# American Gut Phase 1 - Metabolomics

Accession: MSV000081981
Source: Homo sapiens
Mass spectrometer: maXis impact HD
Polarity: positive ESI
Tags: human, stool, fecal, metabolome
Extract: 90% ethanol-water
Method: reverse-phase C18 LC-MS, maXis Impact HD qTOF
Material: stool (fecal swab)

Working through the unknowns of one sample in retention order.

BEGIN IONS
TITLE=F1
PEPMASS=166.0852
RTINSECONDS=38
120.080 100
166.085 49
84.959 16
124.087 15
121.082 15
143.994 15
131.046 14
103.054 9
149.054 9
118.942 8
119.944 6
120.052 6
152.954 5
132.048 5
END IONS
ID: Ion C9H12NO2+, likely [M+H]+ of C9H11NO2; structure open. This scan alone may not settle the call. Confidence 0.83.
Annotated peaks: 166.085 C9H12NO2+ precursor; 120.080 C8H10N+ (CH2O2 lost); 103.054 C8H7+ (CH5NO2 lost)
Chance of each structure: Phenylalanine, NC(Cc1ccccc1)C(=O)O as [M+H]+ (0.24); Cinnamic acid, O=C(O)C=Cc1ccccc1 as [M+NH4]+ (0.05); none of these (0.71)

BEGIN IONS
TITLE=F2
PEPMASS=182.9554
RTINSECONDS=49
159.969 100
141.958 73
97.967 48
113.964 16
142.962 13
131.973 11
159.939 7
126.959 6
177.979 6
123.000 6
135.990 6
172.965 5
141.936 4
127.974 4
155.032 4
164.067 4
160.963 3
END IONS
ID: Reads as inorganic or metal-containing ion. Confidence 0.80.

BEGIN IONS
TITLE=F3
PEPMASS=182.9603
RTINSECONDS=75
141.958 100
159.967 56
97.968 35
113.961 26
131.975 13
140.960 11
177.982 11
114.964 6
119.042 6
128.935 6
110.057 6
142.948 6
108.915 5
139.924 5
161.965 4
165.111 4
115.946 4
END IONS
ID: Reads as inorganic or metal-containing ion. Confidence 0.80.

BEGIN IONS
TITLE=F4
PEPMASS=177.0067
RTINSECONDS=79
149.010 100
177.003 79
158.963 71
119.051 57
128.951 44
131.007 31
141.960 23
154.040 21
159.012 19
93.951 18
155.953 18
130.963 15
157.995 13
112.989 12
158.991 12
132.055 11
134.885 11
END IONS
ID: Reads as metal adduct ion. This scan alone may not settle the call. Confidence 0.95.

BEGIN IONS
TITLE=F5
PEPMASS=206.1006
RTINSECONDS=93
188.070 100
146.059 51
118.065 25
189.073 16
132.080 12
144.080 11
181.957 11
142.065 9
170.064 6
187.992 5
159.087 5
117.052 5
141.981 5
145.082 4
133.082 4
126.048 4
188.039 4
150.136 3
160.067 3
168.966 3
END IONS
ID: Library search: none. Formula: undetermined. Small ions: 144.080 C10H10N+, 118.065 C8H8N+.

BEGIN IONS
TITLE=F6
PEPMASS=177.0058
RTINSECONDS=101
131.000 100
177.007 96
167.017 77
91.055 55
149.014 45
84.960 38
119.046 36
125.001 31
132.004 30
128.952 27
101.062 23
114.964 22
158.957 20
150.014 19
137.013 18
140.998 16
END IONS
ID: Reads as metal adduct ion. This scan alone may not settle the call. Confidence 0.94.

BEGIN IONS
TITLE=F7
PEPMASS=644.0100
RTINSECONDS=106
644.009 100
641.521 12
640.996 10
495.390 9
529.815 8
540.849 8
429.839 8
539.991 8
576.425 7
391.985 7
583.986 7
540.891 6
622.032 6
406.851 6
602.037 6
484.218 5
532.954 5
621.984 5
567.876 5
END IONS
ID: Reads as inorganic or metal-containing ion. Confidence 0.65.

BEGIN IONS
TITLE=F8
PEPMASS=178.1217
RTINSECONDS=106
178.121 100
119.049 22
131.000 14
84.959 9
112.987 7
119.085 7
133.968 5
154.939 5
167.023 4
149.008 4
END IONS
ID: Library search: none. Formula: undetermined. Precursor loses C3H9N to 119.049. Small ions: 119.085 C9H11+.

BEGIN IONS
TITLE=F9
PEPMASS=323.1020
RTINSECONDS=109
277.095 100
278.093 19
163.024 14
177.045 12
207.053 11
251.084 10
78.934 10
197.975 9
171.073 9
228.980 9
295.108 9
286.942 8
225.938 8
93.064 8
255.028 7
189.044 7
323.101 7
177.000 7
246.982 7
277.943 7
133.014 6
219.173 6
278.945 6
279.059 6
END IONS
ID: Ion formula probably C18H15N2O4+. This scan alone may not settle the call. Confidence 0.76.
Annotated peaks: 323.101 C18H15N2O4+ precursor; 295.108 C17H15N2O3+ (CO lost); 277.095 C17H13N2O2+ (CH2O2 lost); 207.053 C10H9NO4+•

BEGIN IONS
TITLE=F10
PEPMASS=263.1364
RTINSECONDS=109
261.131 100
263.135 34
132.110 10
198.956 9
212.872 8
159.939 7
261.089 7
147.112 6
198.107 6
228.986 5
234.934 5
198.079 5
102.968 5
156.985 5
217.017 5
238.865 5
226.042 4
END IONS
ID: Ion formula probably C12H20N2NaO3+. Another ion of the same compound would help confirm this.

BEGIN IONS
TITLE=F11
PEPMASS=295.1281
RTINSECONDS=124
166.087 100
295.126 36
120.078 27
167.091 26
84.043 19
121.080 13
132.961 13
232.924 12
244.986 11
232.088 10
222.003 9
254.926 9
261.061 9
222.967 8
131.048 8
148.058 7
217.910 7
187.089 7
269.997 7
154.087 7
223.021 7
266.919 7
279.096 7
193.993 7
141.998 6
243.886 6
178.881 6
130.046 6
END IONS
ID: The ion is C14H19N2O5+.

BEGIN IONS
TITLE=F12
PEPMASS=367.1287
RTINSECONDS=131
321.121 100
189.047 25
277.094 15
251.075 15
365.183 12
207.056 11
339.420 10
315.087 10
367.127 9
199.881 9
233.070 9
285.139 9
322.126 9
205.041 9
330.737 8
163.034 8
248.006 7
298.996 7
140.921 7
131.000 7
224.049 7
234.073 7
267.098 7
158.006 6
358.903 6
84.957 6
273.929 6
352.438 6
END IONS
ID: Ion formula probably C20H19N2O5+. Confidence 0.53.
Annotated peaks: 367.127 C20H19N2O5+ precursor; 321.121 C19H17N2O3+ (CH2O2 lost); 315.087 C20H13NO3+•; 277.094 C14H15NO5+•; 267.098 C12H15N2O5+ (C8H4 lost); 233.070 C15H9N2O+ (C5H10O4 lost); 207.056 C13H7N2O+ (C7H12O4 lost)
Chance of each structure for C20H18N2O5 [M+H]+: N-{[2-(3,4-dimethoxyphenyl)quinolin-4-yl]carbonyl}glycine, COc1ccc(-c2cc(C(=O)NCC(=O)O)c3ccccc3n2)cc1OC (0.10); none of these (0.90)

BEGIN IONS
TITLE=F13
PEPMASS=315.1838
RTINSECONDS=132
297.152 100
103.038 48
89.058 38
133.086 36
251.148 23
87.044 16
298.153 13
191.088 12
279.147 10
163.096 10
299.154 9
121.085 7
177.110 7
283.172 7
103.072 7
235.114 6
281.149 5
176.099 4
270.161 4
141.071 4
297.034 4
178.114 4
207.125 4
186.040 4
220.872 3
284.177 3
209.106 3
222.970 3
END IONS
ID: Likely magnesium adduct ion: MgC15H31O3S+. Confidence 0.50.

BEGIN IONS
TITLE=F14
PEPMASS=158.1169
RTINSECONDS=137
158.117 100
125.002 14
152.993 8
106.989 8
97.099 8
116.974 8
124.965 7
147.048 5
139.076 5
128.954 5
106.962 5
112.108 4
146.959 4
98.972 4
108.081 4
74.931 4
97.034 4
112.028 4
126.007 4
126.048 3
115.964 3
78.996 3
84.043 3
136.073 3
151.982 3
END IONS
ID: The ion is C8H16NO2+. This scan alone may not settle the call.

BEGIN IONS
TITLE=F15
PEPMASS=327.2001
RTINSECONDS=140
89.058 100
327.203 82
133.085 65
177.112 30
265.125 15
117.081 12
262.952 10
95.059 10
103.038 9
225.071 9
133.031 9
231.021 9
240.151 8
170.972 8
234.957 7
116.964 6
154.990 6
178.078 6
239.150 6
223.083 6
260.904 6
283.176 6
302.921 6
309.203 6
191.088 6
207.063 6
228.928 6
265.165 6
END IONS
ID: Ion formula probably C14H31O8+.

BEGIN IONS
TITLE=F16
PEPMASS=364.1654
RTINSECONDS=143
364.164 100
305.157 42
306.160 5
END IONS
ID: Ion formula probably C21H22N3O3+. This scan alone may not settle the call.

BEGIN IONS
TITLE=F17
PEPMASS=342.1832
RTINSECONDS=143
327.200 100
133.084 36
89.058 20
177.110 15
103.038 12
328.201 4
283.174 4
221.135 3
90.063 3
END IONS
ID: Likely magnesium adduct ion: MgC18H28N3S+. Confidence 0.64.

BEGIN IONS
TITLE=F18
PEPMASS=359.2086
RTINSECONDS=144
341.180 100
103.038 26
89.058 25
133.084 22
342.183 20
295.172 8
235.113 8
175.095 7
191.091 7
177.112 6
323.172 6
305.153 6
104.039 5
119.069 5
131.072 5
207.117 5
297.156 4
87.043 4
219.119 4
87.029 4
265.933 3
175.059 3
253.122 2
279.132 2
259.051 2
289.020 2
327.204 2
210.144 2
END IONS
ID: Likely magnesium adduct ion: MgC17H35O4S+. Confidence 0.81.

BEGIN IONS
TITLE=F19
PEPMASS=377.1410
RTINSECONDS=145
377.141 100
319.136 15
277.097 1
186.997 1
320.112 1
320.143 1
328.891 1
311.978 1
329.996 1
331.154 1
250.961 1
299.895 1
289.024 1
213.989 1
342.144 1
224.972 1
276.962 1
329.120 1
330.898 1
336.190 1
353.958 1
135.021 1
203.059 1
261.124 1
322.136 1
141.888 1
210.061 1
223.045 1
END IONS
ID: Ion formula probably C14H26NaO10+. This scan alone may not settle the call. Confidence 0.90.
Annotated peaks: 377.141 C14H26NaO10+ precursor; 329.120 C13H22NaO8+ (CH4O2 lost); 319.136 C12H24NaO8+ (C2H2O2 lost)
